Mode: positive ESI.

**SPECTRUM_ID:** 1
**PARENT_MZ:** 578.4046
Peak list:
578.4029 / 1000 C33H56NO7+ (precursor),
576.3885 / 177,
561.3920 / 45,
560.3944 / 63 C33H54NO6+ loss of H2O,
558.3784 / 30,
435.2654 / 44,
273.2166 / 49,
255.2099 / 177 C19H27+,
253.1952 / 29 C19H25+,
167.0726 / 22,
147.1184 / 60,
145.0494 / 34 C6H9O4+
Call: C33H56NO7+; most likely C33H55NO7 as [M+H]+. No structure assigned. Class: Steroids and steroid derivatives. Elutes at 3.3 min.
Structure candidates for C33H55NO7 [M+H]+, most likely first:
CC1CCC2(NC1)OC1CC3C4CCC5CC(OC6OC(CO)C(O)C(O)C6O)CCC5(C)C4CCC3(C)C1C2C 47%
Capsicastrine, CC1CCC(C(C)C2C(O)CC3C4CC=C5CC(OC6OC(CO)C(O)C(O)C6O)CCC5(C)C4CCC32C)NC1 19%
not listed 34%

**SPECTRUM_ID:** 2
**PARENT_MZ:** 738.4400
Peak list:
738.4382 / 1000 C39H64NO12+ (precursor),
736.4246 / 449,
721.3523 / 44,
720.4262 / 53 C39H62NO11+ loss of H2O,
307.2078 / 48 C22H27O+,
271.2059 / 42 C19H27O+,
253.1943 / 93 C19H25+,
236.1263 / 159,
222.1109 / 119 C12H16NO3+,
220.0970 / 60 C12H14NO3+,
207.0643 / 68 C11H11O4+,
193.0504 / 56 C10H9O4+,
161.1290 / 41,
133.0971 / 72
Call: C39H64NO12+; most likely C39H63NO12 as [M+H]+. No structure assigned. Class: Steroids and steroid derivatives. A better scan would help confirm this. Elutes at 3.2 min.

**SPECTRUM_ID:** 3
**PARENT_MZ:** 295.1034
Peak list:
259.0858 / 31,
241.0694 / 32,
223.0617 / 38,
211.0598 / 38,
199.0604 / 41 C9H11O5+ loss of C2H8O4,
193.0482 / 54 C10H9O4+ loss of CH10O5,
181.0488 / 23,
173.0457 / 22,
169.0517 / 23,
163.0590 / 121 C6H11O5+ loss of C5H8O4,
151.0407 / 39,
145.0498 / 345 C6H9O4+ loss of C5H10O5,
134.0531 / 26,
133.0500 / 377 C5H9O4+ loss of C6H10O5,
128.0420 / 20,
127.0396 / 308 C6H7O3+ loss of C5H12O6,
125.0231 / 23,
117.0461 / 33,
116.0431 / 85,
115.0391 / 1000 C5H7O3+ loss of C6H12O6,
109.0295 / 108 C6H5O2+ loss of C5H14O7,
103.0399 / 44 C4H7O3+ loss of C7H12O6,
101.0248 / 26,
98.0335 / 62,
97.0290 / 530 C5H5O2+ loss of C6H14O7
Call: C11H19O9+; most likely C11H18O9 as [M+H]+. No structure assigned. Elutes at 3.4 min.
Structure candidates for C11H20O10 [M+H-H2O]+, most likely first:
Vicianose, OC1COC(OCC2OC(O)C(O)C(O)C2O)C(O)C1O 12%
not listed 88%

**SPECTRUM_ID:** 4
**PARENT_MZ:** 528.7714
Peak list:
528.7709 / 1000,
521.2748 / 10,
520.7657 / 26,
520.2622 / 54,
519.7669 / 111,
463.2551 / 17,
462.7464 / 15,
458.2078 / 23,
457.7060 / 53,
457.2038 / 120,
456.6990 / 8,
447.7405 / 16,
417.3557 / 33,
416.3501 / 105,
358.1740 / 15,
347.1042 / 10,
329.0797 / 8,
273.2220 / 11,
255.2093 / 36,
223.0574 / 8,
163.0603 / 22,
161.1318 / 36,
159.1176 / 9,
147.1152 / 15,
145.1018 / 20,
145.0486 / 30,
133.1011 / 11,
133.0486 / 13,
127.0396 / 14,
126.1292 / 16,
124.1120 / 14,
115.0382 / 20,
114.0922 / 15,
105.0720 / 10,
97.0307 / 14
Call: Low-mass fragments fit 159.1176 C12H15+, 145.1018 C11H13+, 133.1011 C10H13+, 124.1120 C8H14N+, 114.0922 C6H12NO+. Elutes at 3.2 min.

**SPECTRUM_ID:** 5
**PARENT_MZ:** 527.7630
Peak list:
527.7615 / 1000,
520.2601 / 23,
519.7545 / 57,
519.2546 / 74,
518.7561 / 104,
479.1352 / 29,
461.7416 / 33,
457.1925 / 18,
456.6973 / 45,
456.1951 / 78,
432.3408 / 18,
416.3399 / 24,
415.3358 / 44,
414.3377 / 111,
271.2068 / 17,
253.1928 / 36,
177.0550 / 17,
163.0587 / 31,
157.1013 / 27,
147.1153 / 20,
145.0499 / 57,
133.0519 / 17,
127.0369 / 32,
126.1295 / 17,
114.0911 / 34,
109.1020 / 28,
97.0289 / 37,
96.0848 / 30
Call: Low-mass fragments fit 157.1013 C12H13+, 109.1020 C8H13+. Elutes at 3.2 min.

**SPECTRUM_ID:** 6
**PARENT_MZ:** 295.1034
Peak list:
259.0744 / 31,
241.0674 / 63,
224.0616 / 27,
223.0655 / 78,
211.0614 / 52 C10H11O5+ loss of CH8O4,
193.0499 / 44 C10H9O4+ loss of CH10O5,
187.0596 / 38,
173.0434 / 33,
169.0515 / 47,
163.0591 / 75 C6H11O5+ loss of C5H8O4,
157.0478 / 48,
146.0535 / 70,
145.0491 / 305 C6H9O4+ loss of C5H10O5,
134.0541 / 53,
133.0501 / 334 C5H9O4+ loss of C6H10O5,
127.0384 / 208 C6H7O3+ loss of C5H12O6,
125.0262 / 39,
116.0408 / 47,
115.0391 / 1000 C5H7O3+ loss of C6H12O6,
109.0295 / 65 C6H5O2+ loss of C5H14O7,
99.0466 / 52,
98.0316 / 50,
97.0291 / 744 C5H5O2+ loss of C6H14O7
Call: C11H19O9+; most likely C11H18O9 as [M+H]+. No structure assigned. Elutes at 3.4 min.
Structure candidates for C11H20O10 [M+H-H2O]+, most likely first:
Vicianose, OC1COC(OCC2OC(O)C(O)C(O)C2O)C(O)C1O 12%
not listed 88%

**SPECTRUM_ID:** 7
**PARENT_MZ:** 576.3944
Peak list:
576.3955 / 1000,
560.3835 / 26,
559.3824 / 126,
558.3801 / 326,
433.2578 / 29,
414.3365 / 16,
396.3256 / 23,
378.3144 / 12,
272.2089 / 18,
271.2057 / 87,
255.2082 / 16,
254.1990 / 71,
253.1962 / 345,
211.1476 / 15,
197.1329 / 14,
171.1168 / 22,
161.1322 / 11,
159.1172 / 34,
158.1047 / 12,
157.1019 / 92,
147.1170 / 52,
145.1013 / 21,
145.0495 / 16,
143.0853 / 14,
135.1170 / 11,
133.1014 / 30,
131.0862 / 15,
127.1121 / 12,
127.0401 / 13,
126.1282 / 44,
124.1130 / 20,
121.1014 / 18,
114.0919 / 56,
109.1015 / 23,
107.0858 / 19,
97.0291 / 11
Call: Low-mass fragments fit 171.1168 C13H15+, 159.1172 C12H15+, 157.1019 C12H13+, 147.1170 C11H15+, 145.1013 C11H13+, 133.1014 C10H13+, 126.1282 C8H16N+, 124.1130 C8H14N+, 121.1014 C9H13+, 109.1015 C8H13+, 107.0858 C8H11+. Elutes at 3.4 min.

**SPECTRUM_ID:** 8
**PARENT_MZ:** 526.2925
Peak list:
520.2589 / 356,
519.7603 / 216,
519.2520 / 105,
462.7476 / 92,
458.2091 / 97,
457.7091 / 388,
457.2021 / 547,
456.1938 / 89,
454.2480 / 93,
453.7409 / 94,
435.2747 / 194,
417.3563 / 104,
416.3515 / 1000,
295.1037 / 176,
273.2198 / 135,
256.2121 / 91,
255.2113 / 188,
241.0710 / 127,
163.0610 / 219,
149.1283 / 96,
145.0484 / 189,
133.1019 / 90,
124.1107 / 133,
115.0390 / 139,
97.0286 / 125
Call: Low-mass fragments fit 133.1019 C10H13+, 115.0390 C5H7O3+. Elutes at 3.2 min.

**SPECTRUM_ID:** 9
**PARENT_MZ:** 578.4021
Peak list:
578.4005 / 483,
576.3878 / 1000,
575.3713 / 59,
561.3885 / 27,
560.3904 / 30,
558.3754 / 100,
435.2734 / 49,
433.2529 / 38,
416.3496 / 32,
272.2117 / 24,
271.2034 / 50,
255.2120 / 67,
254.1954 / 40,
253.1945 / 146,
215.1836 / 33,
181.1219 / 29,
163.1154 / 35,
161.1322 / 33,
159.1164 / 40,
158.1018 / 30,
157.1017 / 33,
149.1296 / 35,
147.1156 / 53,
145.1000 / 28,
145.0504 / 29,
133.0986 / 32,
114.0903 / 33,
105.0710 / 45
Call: Tentative composition C33H56NO7+. Elutes at 3.4 min.

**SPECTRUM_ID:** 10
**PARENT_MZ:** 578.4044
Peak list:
578.4040 / 1000 C33H56NO7+ (precursor),
576.3876 / 119,
561.3913 / 36,
560.3950 / 85 C33H54NO6+ loss of H2O,
558.3723 / 19,
436.2723 / 16,
435.2710 / 47 C25H39O6+ loss of C8H17NO,
416.3474 / 17,
274.2278 / 20,
273.2226 / 42 C19H29O+,
256.2157 / 53,
255.2102 / 201 C19H27+,
222.1092 / 18,
177.0524 / 14,
161.1330 / 46 C12H17+,
159.1124 / 14,
147.1172 / 20 C11H15+,
145.1026 / 37 C11H13+,
145.0707 / 17,
145.0467 / 18,
133.1053 / 17,
126.1272 / 19 C8H16N+,
121.1023 / 14 C9H13+,
114.0923 / 18 C6H12NO+,
107.0848 / 16 C8H11+,
97.0284 / 17 C5H5O2+
Call: [M+H]+ of C33H55NO7; a weak lead is CC1CCC2(NC1)OC1CC3C4CCC5CC(OC6OC(CO)C(O)C(O)C6O)CCC5(C)C4CCC3(C)C1C2C or something close to it. Class: Steroids and steroid derivatives. Elutes at 3.3 min.
Structure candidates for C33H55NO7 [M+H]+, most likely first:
CC1CCC2(NC1)OC1CC3C4CCC5CC(OC6OC(CO)C(O)C(O)C6O)CCC5(C)C4CCC3(C)C1C2C 68%
not listed 32%

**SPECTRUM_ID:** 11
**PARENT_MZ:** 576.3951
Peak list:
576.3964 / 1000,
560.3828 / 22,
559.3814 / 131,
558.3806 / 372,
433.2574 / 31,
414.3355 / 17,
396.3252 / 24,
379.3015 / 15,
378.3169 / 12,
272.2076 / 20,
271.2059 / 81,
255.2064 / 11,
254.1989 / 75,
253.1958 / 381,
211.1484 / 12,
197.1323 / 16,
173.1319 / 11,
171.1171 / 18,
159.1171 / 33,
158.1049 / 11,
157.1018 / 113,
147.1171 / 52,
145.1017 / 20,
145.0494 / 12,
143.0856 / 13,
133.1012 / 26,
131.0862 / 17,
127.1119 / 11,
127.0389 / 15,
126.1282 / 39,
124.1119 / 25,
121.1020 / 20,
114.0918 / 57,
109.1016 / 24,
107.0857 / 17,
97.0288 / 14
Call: Low-mass fragments fit 159.1171 C12H15+, 157.1018 C12H13+, 147.1171 C11H15+, 145.1017 C11H13+, 133.1012 C10H13+, 126.1282 C8H16N+, 124.1119 C8H14N+, 121.1020 C9H13+, 109.1016 C8H13+. Elutes at 3.4 min.

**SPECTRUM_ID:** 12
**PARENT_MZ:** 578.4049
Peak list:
578.4041 / 1000 C33H56NO7+ (precursor),
576.3909 / 41,
562.3930 / 9,
561.3946 / 30,
560.3915 / 71 C33H54NO6+ loss of H2O,
558.3777 / 6,
436.2769 / 7,
435.2729 / 43 C25H39O6+ loss of C8H17NO,
416.3523 / 7 C27H46NO2+ loss of C6H10O5,
398.3400 / 8 C27H44NO+ loss of C6H12O6,
274.2209 / 11,
273.2221 / 22 C19H29O+,
271.2039 / 6,
256.2149 / 48,
255.2108 / 172 C19H27+,
253.1949 / 7 C19H25+,
199.1488 / 9 C15H19+,
185.1331 / 5,
175.1500 / 8,
173.1346 / 8,
162.1356 / 7,
161.1320 / 37 C12H17+,
159.1164 / 21 C12H15+,
149.1326 / 6,
148.1177 / 5,
147.1167 / 34 C11H15+,
145.1023 / 13 C11H13+,
145.0485 / 8 C6H9O4+,
144.1407 / 5,
135.1184 / 9,
133.1016 / 6,
127.0387 / 10 C6H7O3+,
126.1269 / 14 C8H16N+,
124.1133 / 11 C8H14N+,
114.0915 / 34 C6H12NO+,
109.1004 / 5
Call: [M+H]+ of C33H55NO7; a weak lead is CC1CCC2(NC1)OC1CC3C4CCC5CC(OC6OC(CO)C(O)C(O)C6O)CCC5(C)C4CCC3(C)C1C2C or something close to it. Class: Steroids and steroid derivatives. Elutes at 3.2 min.
Structure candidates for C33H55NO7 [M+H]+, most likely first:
CC1CCC2(NC1)OC1CC3C4CCC5CC(OC6OC(CO)C(O)C(O)C6O)CCC5(C)C4CCC3(C)C1C2C 70%
not listed 30%

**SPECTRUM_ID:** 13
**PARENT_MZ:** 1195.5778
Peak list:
577.3731 / 94,
576.3433 / 67,
575.3596 / 75,
417.3279 / 115,
416.3228 / 140,
415.3191 / 448 C27H43O3+,
414.3091 / 272,
413.3026 / 1000 C27H41O3+,
398.3084 / 75,
397.3098 / 247 C27H41O2+,
396.2939 / 58,
395.2881 / 148,
379.3032 / 64 C20H43O6+,
377.2773 / 47,
271.2034 / 110,
253.1940 / 160 C19H25+,
237.1612 / 49,
215.1777 / 66,
214.1694 / 58,
213.1622 / 130 C16H21+,
211.1483 / 60 C16H19+,
181.1214 / 177 C11H17O2+,
167.1057 / 65 C10H15O2+,
163.0606 / 249 C6H11O5+,
146.0570 / 47,
145.0501 / 200 C6H9O4+,
127.0400 / 73 C6H7O3+,
125.0955 / 50 C8H13O+
Call: [M+H-H2O]+ of C56H92O28; a weak lead is CC(CCC1(O)OC2CC3C4CC=C5CC(OC6OC(CO)C(OC7OC(CO)C(O)C(OC8OCC(O)C(O)C8O)C7OC7OC(CO)C(O)C(O)C7O)C(O)C6O)CCC5(C)C4CCC3(C)C2C1C)COC1OC(CO)C(O)C(O)C1O or something close to it. Class: Steroids and steroid derivatives. Elutes at 3.3 min.

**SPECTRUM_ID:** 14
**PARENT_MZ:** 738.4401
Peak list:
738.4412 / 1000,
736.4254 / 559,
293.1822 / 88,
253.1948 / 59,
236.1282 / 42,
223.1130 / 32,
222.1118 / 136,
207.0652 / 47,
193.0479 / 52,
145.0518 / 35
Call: Tentative composition C39H64NO12+. A better scan would help confirm this. Elutes at 3.2 min.

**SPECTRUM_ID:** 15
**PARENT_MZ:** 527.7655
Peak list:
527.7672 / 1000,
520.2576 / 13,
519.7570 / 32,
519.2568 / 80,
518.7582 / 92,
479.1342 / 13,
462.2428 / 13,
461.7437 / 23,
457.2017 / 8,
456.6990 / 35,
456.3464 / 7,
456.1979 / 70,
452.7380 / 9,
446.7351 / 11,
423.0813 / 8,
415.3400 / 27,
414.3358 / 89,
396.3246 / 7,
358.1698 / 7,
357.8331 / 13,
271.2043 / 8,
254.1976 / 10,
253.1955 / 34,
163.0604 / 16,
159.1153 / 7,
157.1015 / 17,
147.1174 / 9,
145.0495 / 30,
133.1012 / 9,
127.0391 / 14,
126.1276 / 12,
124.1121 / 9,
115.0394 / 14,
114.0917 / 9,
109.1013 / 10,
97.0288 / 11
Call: Low-mass fragments fit 157.1015 C12H13+, 147.1174 C11H15+, 133.1012 C10H13+, 126.1276 C8H16N+, 124.1121 C8H14N+, 115.0394 C5H7O3+, 109.1013 C8H13+. Elutes at 3.4 min.

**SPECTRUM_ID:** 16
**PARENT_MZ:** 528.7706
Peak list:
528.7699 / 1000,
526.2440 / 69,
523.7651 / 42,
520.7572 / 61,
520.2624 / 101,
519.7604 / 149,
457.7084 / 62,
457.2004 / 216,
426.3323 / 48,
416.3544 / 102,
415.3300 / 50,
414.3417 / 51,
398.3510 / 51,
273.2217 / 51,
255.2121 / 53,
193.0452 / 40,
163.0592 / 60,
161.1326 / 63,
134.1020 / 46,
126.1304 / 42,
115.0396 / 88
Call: Low-mass fragments fit 161.1326 C12H17+, 115.0396 C5H7O3+. Elutes at 3.3 min.

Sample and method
Species: Solanum lycopersicum
Mass spectrometer: maXis
Material: petiole
Method: maXis QTOF, C18, positive mode
Title: 3D Nightshade MaXis
Tags: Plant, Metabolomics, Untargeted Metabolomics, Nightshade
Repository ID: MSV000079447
